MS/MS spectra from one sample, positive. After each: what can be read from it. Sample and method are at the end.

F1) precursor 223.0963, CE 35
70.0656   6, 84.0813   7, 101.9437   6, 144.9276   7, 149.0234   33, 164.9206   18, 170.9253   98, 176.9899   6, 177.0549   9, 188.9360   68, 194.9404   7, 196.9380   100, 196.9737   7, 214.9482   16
By mass alone: 149.0234 C8H5O3+, 84.0813 C5H10N+, 70.0656 C4H8N+. The spectrum may be mixed. Retention time: 1071 s.

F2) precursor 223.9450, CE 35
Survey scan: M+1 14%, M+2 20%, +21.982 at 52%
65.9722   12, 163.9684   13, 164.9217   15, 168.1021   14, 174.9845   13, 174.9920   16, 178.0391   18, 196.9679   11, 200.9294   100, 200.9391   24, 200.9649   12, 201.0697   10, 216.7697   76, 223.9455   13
Reads as inorganic or metal-containing ion. Retention time: 975 s.

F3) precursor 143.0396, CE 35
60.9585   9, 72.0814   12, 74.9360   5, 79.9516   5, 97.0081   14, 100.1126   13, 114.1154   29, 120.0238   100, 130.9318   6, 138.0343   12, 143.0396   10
No confident match or formula. The spectrum may be mixed. Retention time: 976 s.

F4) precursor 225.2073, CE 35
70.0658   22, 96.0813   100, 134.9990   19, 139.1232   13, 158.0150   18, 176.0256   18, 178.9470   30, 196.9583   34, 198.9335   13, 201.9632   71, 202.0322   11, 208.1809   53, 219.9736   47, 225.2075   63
Ion formula probably C12H25N4+. This spectrum alone may not be enough to confirm it. The spectrum may be mixed. Retention time: 1010 s.

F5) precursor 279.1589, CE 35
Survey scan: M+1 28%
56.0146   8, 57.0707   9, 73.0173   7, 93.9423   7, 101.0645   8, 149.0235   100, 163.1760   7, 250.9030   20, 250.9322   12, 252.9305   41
Likely formula C16H22O4 ([M+H]+, ion C16H23O4+). Retention time: 943 s.
Ranked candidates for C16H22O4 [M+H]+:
Dibutyl phthalate, CCCCOC(=O)c1ccccc1C(=O)OCCCC, p=30%
Octyl hydrogen phthalate, CCCCCCCCOC(=O)c1ccccc1C(=O)O, p=7%
Diisobutyl phthalate, CC(C)COC(=O)c1ccccc1C(=O)OCC(C)C, p=6%
something else, p=57%
Peak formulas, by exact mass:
149.0235 C8H5O3+
57.0707 C4H9+

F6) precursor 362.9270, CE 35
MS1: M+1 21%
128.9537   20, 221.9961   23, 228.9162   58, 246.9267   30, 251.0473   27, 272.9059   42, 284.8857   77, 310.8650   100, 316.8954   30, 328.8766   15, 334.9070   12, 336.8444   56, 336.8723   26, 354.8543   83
Reads as inorganic or metal-containing ion. Retention time: 942 s.

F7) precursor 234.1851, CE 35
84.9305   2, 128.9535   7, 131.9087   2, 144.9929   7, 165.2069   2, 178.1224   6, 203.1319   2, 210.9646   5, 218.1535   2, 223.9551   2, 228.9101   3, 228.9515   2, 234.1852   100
Ion formula C15H24NO+; adduct and structure open. May be an in-source fragment. The spectrum may be mixed. Retention time: 1023 s.

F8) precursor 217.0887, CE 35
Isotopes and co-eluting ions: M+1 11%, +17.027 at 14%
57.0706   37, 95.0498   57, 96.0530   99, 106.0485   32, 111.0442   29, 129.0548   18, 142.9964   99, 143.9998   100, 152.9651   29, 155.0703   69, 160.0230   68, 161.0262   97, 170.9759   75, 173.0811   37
Losses from the precursor: C4H8 to 161.0262. By mass alone: 155.0703 C8H11O3+, 129.0548 C6H9O3+, 111.0442 C6H7O2+, 95.0498 C6H7O+. Retention time: 987 s.

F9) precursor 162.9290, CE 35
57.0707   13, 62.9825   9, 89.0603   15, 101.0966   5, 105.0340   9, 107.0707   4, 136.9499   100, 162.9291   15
Unassigned. Retention time: 1008 s.

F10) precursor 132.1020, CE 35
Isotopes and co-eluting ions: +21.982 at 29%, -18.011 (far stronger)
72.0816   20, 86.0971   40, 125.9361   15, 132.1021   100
Likely formula C6H13NO2 ([M+H]+, ion C6H14NO2+). Likely class: Carboxylic acids and derivatives. Retention time: 963 s.
Ranked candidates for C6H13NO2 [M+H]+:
Leucine, CC(C)CC(N)C(=O)O, p=27%
Isoleucine, CCC(C)C(N)C(=O)O, p=5%
Norleucine, CCCCC(N)C(=O)O, p=5%
something else, p=63%
Peak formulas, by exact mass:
132.1021 C6H14NO2+ precursor
86.0971 C5H12N+
72.0816 C4H10N+

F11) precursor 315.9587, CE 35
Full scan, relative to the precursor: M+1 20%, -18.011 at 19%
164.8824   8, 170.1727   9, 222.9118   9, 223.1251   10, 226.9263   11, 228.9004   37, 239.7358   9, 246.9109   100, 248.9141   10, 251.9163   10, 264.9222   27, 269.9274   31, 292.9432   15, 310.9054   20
Reads as inorganic or metal-containing ion. Retention time: 949 s.

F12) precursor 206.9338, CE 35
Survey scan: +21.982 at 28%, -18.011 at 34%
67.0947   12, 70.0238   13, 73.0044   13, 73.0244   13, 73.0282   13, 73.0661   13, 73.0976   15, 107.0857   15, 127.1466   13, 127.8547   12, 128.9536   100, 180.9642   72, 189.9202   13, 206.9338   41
Unassigned. Retention time: 1061 s.

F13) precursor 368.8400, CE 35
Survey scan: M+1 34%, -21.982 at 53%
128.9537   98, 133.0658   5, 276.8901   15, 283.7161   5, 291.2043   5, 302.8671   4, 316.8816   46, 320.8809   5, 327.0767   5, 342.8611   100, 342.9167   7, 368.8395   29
Reads as inorganic or metal-containing ion. Retention time: 1054 s.

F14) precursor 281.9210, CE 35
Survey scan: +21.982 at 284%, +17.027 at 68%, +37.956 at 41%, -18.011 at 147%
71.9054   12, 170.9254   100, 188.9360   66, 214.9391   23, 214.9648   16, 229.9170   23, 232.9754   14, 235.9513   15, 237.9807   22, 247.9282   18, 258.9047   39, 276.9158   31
Reads as inorganic or metal-containing ion. Retention time: 1038 s.

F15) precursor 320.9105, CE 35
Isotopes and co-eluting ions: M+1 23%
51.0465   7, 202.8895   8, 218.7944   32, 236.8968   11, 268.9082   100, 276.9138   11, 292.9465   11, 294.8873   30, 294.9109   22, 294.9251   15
Reads as inorganic or metal-containing ion. Retention time: 993 s.

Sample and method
Instrument: Q Exactive
Preparation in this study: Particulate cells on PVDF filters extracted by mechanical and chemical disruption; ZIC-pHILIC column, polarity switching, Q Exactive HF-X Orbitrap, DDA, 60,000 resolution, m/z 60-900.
Time: 24 hours
Setting: Puget Sound seawater, 8 m depth, summer
Treatment: 13C7,15N-labelled homarine
Dose: 90 nM
Latitude and longitude as deposited: 48.15 N, 123.01 W
Material: marine particulate matter on filter
Method: HILIC positive mode DDA
Data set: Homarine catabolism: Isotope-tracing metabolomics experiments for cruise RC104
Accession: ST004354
